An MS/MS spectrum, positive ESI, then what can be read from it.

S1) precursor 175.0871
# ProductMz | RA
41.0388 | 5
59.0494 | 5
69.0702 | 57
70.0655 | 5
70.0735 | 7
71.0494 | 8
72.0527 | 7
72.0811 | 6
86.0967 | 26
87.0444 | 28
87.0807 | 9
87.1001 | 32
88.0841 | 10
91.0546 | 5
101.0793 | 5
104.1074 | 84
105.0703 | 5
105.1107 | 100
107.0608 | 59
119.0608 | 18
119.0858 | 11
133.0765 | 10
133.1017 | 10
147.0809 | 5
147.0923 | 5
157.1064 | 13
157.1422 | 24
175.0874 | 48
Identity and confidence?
Ion formula C10H11N2O+; adduct and structure open. A better scan would help confirm this. Collision energy 30.

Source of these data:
MS platform: Thermo Orbitrap Exploris 480
Material: feces
Extract: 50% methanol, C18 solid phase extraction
Clinical group: healthy control
Sample metadata: sample source: Fecal sample; chromatography: Reversed phase; CORTECS UPLC T3 (50 x 2.1mm, 1.6um); condition: Control
Study: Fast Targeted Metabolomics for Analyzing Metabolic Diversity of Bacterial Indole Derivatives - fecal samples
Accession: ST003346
